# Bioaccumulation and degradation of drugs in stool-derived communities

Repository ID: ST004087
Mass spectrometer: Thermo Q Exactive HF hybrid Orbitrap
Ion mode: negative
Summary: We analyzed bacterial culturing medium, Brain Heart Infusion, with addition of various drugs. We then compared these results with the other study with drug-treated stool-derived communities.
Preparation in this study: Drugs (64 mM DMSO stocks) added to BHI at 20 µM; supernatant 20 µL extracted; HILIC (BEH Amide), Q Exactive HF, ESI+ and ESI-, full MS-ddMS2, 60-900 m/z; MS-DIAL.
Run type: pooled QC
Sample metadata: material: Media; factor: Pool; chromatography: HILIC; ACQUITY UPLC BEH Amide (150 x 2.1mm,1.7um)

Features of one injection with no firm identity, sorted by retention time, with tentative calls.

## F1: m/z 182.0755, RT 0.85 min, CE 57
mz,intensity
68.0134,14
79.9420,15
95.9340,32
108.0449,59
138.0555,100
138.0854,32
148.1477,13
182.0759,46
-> Losses from the precursor: CO2 to 138.0854.

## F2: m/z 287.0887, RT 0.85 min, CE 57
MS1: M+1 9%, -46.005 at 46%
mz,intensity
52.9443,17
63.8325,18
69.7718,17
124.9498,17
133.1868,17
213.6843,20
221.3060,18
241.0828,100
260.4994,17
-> Ion formula probably C9H20O8P-. Much of the strong signal is not assigned to this ion.

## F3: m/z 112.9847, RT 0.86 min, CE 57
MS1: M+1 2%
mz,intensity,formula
68.9948,100,CF3- loss of CO2
85.2312,1,
100.7822,1,
112.9850,5,precursor
-> Likely Trifluoroacetic acid, O=C(O)C(F)(F)F (C2HF3O2, [M-H]-). Class: Carboxylic acids and derivatives. This scan alone may not settle the call.
Ranked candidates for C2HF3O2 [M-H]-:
0.77 Trifluoroacetic acid, O=C(O)C(F)(F)F
0.23 not listed

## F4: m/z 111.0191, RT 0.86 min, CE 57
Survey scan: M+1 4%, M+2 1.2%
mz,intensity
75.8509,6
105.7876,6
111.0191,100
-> Ion formula probably C4H3N2O2-. This scan alone may not settle the call.

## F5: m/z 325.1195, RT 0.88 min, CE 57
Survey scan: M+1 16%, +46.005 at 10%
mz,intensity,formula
56.9913,5,
80.9344,6,
82.9532,9,
95.9886,7,
99.0193,8,C3H3N2O2-
110.0109,8,
111.0189,8,C4H3N2O2-
113.0348,43,C4H5N2O2-
119.0494,48,C8H7O-
206.7543,9,
219.0776,54,C11H11N2O3-
278.2520,8,
325.1198,100,precursor
-> Likely O=C1NC(Cc2ccc(O)cc2)C(=O)NC1Cc1ccc(O)cc1 or a close isomer (C18H18N2O4, [M-H]-). Class: Carboxylic acids and derivatives.
Ranked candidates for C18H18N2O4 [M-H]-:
0.80 O=C1NC(Cc2ccc(O)cc2)C(=O)NC1Cc1ccc(O)cc1
0.20 not listed

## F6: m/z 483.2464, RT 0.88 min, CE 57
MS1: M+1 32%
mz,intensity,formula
202.2672,27,
241.1182,100,C11H17N2O4-
-> Ion formula probably C22H35N4O8-. This ion alone may not settle the call.

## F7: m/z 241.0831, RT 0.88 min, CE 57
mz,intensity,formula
59.0131,15,C2H3O2-
70.0432,3,
71.0129,37,C3H3O2-
80.0734,3,
82.0654,4,
83.0242,5,
84.0079,4,
96.0322,4,
101.0712,8,
111.0192,31,
111.0557,7,
112.0270,8,
112.0396,11,
112.0757,3,
124.0271,31,
127.0511,4,C3H12O3P-
129.1023,16,
139.0870,9,
140.0594,5,
140.0708,14,
153.1032,17,
154.1234,15,
155.0823,10,C5H16O3P- loss of C3H2O3
168.0900,7,
169.0977,58,C6H18O3P- loss of C2O3
169.1342,5,
179.1187,5,
180.1037,4,
181.0976,74,
195.1135,4,
197.1292,100,
223.1081,8,
-> Ion formula probably C8H18O6P-. This ion alone may not settle the call. The spectrum may be mixed.

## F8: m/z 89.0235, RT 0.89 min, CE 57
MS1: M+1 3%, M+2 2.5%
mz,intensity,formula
55.9201,4,
56.6232,4,
59.0128,14,C2H3O2- loss of CH2O
87.3069,4,
89.0236,100,precursor
-> Likely formula C3H6O3 ([M-H]-, ion C3H5O3-). This scan alone may not settle the call.
Ranked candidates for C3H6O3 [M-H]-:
0.05 3-hydroxypropionic acid, O=C(O)CCO
0.03 Methoxyacetic acid, COCC(=O)O
0.03 3-(hydroxymethyl)oxiran-2-ol, OCC1OC1O
0.89 not listed
